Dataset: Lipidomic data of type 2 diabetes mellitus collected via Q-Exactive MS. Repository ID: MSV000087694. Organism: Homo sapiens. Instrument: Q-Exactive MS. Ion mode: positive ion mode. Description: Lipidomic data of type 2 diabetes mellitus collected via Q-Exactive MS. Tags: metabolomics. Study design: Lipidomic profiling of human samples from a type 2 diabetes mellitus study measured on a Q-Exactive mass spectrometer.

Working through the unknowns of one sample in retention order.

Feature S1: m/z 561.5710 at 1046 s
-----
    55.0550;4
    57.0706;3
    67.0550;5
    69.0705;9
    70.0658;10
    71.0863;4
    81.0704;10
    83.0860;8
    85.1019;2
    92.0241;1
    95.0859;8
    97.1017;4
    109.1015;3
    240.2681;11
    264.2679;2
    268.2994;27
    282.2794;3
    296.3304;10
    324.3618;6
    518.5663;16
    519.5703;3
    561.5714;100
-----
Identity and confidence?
Ion formula probably C37H73N2O+. Confidence 0.58.
Ranked candidates for C37H72N2O [M+H]+: 1,3-bis[(Z)-octadec-9-enyl]urea, CCCCCCCCC=CCCCCCCCCNC(=O)NCCCCCCCCC=CCCCCCCCC 47% | something else 53%
Peak formulas, by exact mass: 55.0550 = C4H7+ | 57.0706 = C4H9+ | 67.0550 = C5H7+ | 69.0705 = C5H9+ | 70.0658 = C4H8N+ | 71.0863 = C5H11+ | 81.0704 = C6H9+ | 83.0860 = C6H11+ | 85.1019 = C6H13+ | 95.0859 = C7H11+ | 97.1017 = C7H13+ | 109.1015 = C8H13+ | 282.2794 = C18H36NO+ | 518.5663 = C36H72N+ (HNCO lost) | 561.5714 = C37H73N2O+ (precursor)

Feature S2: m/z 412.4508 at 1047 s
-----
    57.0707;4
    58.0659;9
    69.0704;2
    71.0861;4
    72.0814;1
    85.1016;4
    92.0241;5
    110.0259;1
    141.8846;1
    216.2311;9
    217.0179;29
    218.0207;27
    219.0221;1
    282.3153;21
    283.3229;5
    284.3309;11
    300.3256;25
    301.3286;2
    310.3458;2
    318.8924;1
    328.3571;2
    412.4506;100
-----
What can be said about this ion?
Likely formula C27H58NO ([M]+, ion C27H58NO+).

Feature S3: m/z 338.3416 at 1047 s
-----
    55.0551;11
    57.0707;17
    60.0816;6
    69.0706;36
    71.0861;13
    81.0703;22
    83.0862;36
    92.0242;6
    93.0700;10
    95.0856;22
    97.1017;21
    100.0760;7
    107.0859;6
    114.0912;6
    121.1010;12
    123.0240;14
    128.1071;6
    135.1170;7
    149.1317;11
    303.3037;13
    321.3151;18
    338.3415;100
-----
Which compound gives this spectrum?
Likely the lipid FA 22:1 amide (C22H43NO, [M+H]+). Confidence 0.83.
Peak formulas, by exact mass: 55.0551 = C4H7+ | 57.0707 = C4H9+ | 60.0816 = C3H10N+ | 69.0706 = C5H9+ | 71.0861 = C5H11+ | 81.0703 = C6H9+ | 83.0862 = C6H11+ | 93.0700 = C7H9+ | 95.0856 = C7H11+ | 97.1017 = C7H13+ | 100.0760 = C5H10NO+ | 107.0859 = C8H11+ | 114.0912 = C6H12NO+ | 121.1010 = C9H13+ | 128.1071 = C7H14NO+ | 135.1170 = C10H15+ | 321.3151 = C22H41O+ (NH3 lost) | 338.3415 = C22H44NO+ (precursor)
